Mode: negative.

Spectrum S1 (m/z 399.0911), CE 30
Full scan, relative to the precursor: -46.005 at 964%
135.0448 (100.0) [C8H7O2-]
222.6448 (18.5)
325.2845 (24.5)
Identity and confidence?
Ion formula probably C17H19O11-. A better scan would help confirm this. tR 143 s.

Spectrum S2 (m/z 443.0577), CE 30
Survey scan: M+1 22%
179.0355 (65.1) [C9H7O4-]
191.0551 (70.0) [C7H11O6-]
375.0701 (100.0)
Which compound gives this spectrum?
Ion formula probably C19H16NaO11-. This ion alone may not settle the call. tR 176 s.

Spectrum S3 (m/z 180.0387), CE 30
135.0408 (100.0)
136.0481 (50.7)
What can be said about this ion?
Ion formula probably C9H7O4-. What was isolated is the M+1 isotope of that ion. tR 181 s.

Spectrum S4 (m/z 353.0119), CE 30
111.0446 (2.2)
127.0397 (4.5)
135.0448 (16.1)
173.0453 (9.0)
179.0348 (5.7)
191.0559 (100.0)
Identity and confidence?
Candidate ion formulas, none certain: C10H13N2O8S2- 0.45. The spectrum may be mixed. tR 194 s.

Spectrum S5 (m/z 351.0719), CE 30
133.0302 (96.6) [C8H5O2-]
135.0435 (100.0)
173.0454 (99.0) [C7H9O5-]
191.0567 (41.2)
Best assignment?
The ion is C16H15O9-. Likely class: Organooxygen compounds. tR 196 s.

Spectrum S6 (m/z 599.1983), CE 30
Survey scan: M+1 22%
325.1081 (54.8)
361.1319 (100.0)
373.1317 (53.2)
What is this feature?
The ion is C27H35O15-. A better scan would help confirm this. tR 197 s.

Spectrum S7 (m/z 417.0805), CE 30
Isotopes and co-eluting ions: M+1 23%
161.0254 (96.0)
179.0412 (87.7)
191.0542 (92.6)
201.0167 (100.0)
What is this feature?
Ion formula probably C18H18NaO10-. This ion alone may not settle the call. tR 201 s.

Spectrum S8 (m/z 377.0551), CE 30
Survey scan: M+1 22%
135.0454 (50.6) [C8H7O2-]
241.0016 (100.0) [C6H9O8S-]
What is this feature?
The ion is C14H17O10S-. Likely class: Organooxygen compounds. tR 205 s.

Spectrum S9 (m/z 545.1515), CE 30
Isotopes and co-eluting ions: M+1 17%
161.0243 (100.0) [C9H5O3-]
191.0550 (37.2) [C7H11O6-]
323.0785 (34.8) [C15H15O8-]
485.1281 (20.9) [C21H25O13- loss of C2H4O2]
Best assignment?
Ion formula probably C23H29O15-. tR 205 s.

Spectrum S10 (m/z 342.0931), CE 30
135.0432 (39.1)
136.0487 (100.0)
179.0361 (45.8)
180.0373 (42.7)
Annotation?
Ion formula probably C15H17O9-. What was isolated is the M+1 isotope of that ion. tR 207 s.

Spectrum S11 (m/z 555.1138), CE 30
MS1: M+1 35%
118.7298 (6.6)
179.0343 (11.0) [C9H7O4-]
201.0159 (19.0) [C9H6NaO4-]
375.0716 (100.0) [C18H15O9-]
What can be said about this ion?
Ion C25H24NaO13-, likely [M+Na-2H]- of C25H26O13; structure open. Likely class: Organooxygen compounds. This ion alone may not settle the call. tR 209 s.

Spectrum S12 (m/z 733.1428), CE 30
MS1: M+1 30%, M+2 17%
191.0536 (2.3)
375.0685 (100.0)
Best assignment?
Ion formula probably C36H29O17-. This ion alone may not settle the call. tR 212 s.

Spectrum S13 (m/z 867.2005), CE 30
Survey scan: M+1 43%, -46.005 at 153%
191.0572 (4.1)
321.0426 (11.6)
339.0519 (21.8) [C18H11O7-]
353.0887 (8.9) [C16H17O9-]
463.1113 (4.1)
495.0910 (11.5) [C25H19O11-]
513.1040 (100.0) [C25H21O12-]
515.1166 (5.8) [C25H23O12-]
675.1374 (46.7)
705.1699 (13.8) [C32H33O18-]
867.1996 (21.0) [C41H39O21- (precursor)]
What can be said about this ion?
Ion formula probably C41H39O21-. tR 225 s.

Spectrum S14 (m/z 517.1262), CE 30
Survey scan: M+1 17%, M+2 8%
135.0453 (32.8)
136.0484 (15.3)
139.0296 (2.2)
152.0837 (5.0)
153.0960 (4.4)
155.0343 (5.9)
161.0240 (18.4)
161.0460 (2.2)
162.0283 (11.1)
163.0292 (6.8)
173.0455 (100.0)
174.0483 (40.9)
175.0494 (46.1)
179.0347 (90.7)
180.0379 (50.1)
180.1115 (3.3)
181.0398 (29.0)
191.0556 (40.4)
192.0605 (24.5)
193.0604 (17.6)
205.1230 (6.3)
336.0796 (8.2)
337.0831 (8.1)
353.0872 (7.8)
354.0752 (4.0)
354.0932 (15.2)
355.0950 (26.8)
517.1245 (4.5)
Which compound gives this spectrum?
[M-H]- of C25H24O12: Isochlorogenic acid A, O=C(C=Cc1ccc(O)c(O)c1)OC1CC(O)(C(=O)O)CC(OC(=O)C=Cc2ccc(O)c(O)c2)C1O, or an isomer much like it. What was isolated is the M+2 isotope of that ion. tR 225 s.

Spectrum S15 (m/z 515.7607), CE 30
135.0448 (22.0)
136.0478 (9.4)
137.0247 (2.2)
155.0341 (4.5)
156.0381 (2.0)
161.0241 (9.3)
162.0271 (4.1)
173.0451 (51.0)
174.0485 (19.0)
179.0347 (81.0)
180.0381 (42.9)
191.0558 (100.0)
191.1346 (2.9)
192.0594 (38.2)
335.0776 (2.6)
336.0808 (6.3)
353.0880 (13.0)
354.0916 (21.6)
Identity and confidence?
Likely multiply charged ion. This ion alone may not settle the call. The spectrum may be mixed. tR 229 s.

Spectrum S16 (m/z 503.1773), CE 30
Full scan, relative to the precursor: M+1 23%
112.0668 (4.9)
113.0240 (12.2) [C5H5O3-]
125.0237 (31.2) [C6H5O3-]
131.0354 (15.7) [C5H7O4-]
133.0298 (12.0) [C8H5O2-]
135.0448 (68.4) [C8H7O2-]
148.0508 (13.3)
161.0246 (100.0) [C9H5O3-]
163.0767 (24.4) [C10H11O2-]
173.0452 (22.2) [C7H9O5-]
179.0350 (75.2) [C9H7O4-]
221.0445 (14.2) [C11H9O5-]
293.0894 (18.7)
What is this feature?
Ion C22H31O13-, likely [M+HCOO]- of C21H30O11; structure open. tR 237 s.

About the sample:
Organism or sample type: Ipomoea batatas
Instrument: Shimadzu LCMS-9030
Study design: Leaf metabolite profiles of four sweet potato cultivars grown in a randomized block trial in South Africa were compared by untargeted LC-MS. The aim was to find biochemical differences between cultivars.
Strain: Jane
Method: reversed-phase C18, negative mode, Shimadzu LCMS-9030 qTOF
Material: leaves
Extract: 80% methanol
This injection: sample source: leaves Biological Replication
Title: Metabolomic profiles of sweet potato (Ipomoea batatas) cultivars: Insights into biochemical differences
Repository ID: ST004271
